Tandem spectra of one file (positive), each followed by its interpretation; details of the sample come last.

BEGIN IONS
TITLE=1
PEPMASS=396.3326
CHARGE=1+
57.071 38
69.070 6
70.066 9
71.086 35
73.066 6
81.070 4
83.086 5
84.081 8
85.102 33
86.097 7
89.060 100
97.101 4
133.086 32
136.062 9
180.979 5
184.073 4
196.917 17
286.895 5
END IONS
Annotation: Tentatively 2-[2-[2-[2-(2-decoxyethoxy)ethoxy]ethoxy]ethoxy]ethanol, CCCCCCCCCCOCCOCCOCCOCCOCCO or a related isomer (C20H42O6, [M+NH4]+). Confidence 0.51.
Chance of each structure for C20H42O6 [M+NH4]+: 2-[2-[2-[2-(2-decoxyethoxy)ethoxy]ethoxy]ethoxy]ethanol, CCCCCCCCCCOCCOCCOCCOCCOCCO: 0.33; none of these: 0.67

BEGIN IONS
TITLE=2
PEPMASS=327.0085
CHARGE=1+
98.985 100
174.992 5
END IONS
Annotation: Ion formula C9H19Cl3O4P+; adduct and structure open.

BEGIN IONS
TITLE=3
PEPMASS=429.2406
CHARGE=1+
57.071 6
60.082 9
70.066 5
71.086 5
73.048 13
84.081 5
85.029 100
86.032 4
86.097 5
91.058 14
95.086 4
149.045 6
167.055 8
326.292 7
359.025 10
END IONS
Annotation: Ranked ion formulas (unconfirmed): C21H37N2O5S+ 0.09. Small ions: 86.097 C5H12N+, 85.029 C4H5O2+, 70.066 C4H8N+, 60.082 C3H10N+, 57.071 C4H9+. Possible markers: 85.029 (the acylcarnitine marker).

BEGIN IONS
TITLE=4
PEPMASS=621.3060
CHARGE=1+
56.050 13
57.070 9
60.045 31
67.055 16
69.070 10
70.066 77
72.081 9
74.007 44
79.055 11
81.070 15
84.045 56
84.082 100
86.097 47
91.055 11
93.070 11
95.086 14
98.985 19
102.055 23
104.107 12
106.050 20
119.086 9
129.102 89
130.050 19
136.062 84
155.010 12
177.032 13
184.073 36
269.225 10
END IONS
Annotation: Small ions: 136.062 C5H6N5+, 86.097 C5H12N+, 84.082 C5H10N+, 84.045 C4H6NO+, 70.066 C4H8N+. Possible markers: 136.062 (protonated adenine), 84.082 (lysine or pipecolate immonium), 84.045 (glutamate or glutamine fragment).

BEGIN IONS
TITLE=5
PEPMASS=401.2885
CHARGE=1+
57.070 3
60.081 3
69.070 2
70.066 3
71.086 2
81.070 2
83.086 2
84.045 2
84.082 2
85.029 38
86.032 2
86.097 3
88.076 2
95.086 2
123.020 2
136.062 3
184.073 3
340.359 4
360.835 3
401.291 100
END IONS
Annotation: Tentative composition C20H42NaO6+. Another ion of the same compound would help confirm this. Confidence 0.69.

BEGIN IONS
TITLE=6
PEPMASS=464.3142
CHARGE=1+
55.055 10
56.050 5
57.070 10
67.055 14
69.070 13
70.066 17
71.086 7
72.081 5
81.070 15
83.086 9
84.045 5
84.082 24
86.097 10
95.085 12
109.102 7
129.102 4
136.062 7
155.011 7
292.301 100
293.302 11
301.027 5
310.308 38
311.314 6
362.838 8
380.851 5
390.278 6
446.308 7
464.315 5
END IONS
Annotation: Likely the lipid LPE O-18:2 (C23H46NO6P, [M+H]+). Confidence 0.75.

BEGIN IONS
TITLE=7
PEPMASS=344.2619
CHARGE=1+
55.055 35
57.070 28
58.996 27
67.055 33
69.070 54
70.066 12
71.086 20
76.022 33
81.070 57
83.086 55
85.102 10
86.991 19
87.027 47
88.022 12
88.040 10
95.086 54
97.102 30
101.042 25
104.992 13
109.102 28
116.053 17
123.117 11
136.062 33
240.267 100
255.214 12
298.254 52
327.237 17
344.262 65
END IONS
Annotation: C19H38NO2S+; most likely C19H37NO2S as [M+H]+. No structure assigned. Class: Carboxylic acids and derivatives. Confidence 0.97.
Chance of each structure for C19H37NO2S [M+H]+: CCCCCCCCCCCCCCCC1NC(C(=O)O)CS1 (in silico): 0.21; none of these: 0.79

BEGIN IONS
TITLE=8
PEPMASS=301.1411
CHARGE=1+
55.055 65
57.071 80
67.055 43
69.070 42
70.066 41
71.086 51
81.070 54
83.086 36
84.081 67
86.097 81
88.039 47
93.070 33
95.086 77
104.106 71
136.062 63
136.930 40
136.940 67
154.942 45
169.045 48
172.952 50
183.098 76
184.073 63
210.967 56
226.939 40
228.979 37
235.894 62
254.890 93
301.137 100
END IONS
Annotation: Small ions: 95.086 C7H11+, 86.097 C5H12N+, 84.081 C5H10N+, 57.071 C4H9+, 55.055 C4H7+. Possible markers: 84.081 (lysine or pipecolate immonium).

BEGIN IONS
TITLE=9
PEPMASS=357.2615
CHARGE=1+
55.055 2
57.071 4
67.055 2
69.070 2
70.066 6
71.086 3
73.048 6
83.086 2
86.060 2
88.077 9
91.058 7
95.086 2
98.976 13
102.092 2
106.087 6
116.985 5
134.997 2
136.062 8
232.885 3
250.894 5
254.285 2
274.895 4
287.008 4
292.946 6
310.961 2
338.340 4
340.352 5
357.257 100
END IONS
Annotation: Small ions: 136.062 C5H6N5+, 106.087 C4H12NO2+, 88.077 C4H10NO+, 70.066 C4H8N+, 57.071 C4H9+. Possible markers: 136.062 (protonated adenine), 70.066 (proline immonium).

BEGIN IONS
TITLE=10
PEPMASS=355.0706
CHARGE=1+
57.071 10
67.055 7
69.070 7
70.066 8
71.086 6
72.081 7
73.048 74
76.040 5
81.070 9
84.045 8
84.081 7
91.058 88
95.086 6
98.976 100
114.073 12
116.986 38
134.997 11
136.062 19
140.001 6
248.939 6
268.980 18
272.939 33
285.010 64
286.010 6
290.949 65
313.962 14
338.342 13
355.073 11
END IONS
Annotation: Likely metal adduct ion. Confidence 0.95.

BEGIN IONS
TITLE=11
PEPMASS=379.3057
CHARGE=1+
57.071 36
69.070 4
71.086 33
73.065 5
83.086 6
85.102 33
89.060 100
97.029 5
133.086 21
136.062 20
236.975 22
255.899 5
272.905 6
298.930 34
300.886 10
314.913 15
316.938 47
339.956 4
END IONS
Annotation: Tentatively 2-[2-[2-[2-(2-decoxyethoxy)ethoxy]ethoxy]ethoxy]ethanol, CCCCCCCCCCOCCOCCOCCOCCOCCO or a related isomer (C20H42O6, [M+H]+). Class: Organooxygen compounds. Confidence 0.51.
Chance of each structure for C20H42O6 [M+H]+: 2-[2-[2-[2-(2-decoxyethoxy)ethoxy]ethoxy]ethoxy]ethanol, CCCCCCCCCCOCCOCCOCCOCCOCCO: 0.51; CCCCCCC(C)CCOCCOCCOCCOCCOCCO: 0.04; CCCCCCCCC(C)OCCOCCOCCOCCOCCO: 0.03; none of these: 0.42

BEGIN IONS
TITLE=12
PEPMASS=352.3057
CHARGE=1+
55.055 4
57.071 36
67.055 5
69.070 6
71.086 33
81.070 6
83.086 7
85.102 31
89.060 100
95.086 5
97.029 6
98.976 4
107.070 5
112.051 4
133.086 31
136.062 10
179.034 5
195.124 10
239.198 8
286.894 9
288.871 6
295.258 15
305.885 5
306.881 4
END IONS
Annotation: Tentatively 2-[2-[2-(2-decoxyethoxy)ethoxy]ethoxy]ethanol, CCCCCCCCCCOCCOCCOCCOCCO or a related isomer (C18H38O5, [M+NH4]+). Class: Organooxygen compounds. Confidence 0.54.
Chance of each structure for C18H38O5 [M+NH4]+: 2-[2-[2-(2-decoxyethoxy)ethoxy]ethoxy]ethanol, CCCCCCCCCCOCCOCCOCCOCCO: 0.54; 2-[2-[2-[2-(8-methylnonoxy)ethoxy]ethoxy]ethoxy]ethanol, CC(C)CCCCCCCOCCOCCOCCOCCO: 0.08; none of these: 0.38

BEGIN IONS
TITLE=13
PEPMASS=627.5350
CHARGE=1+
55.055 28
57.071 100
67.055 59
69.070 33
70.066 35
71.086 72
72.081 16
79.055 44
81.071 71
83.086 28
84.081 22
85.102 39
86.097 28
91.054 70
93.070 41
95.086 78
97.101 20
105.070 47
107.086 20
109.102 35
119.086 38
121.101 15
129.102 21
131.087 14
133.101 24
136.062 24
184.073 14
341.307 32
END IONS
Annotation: Small ions: 95.086 C7H11+, 91.054 C7H7+, 81.071 C6H9+, 71.086 C5H11+, 57.071 C4H9+. Possible markers: 91.054 (benzyl or tropylium).

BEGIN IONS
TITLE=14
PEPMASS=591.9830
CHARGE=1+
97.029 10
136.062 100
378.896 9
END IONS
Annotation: Small ions: 136.062 C5H6N5+, 97.029 C5H5O2+. Possible markers: 136.062 (protonated adenine).

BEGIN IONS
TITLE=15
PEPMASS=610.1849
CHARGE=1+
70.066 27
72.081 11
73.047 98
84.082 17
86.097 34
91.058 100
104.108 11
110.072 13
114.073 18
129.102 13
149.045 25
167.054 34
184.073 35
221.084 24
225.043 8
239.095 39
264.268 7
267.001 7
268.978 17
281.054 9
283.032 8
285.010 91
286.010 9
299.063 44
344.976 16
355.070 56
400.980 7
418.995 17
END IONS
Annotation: Likely siloxane background ion. Confidence 0.95.

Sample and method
Species named by the depositors: Rattus norvegicus
Acquired on: Thermo Q Exactive HF-X Orbitrap
Method: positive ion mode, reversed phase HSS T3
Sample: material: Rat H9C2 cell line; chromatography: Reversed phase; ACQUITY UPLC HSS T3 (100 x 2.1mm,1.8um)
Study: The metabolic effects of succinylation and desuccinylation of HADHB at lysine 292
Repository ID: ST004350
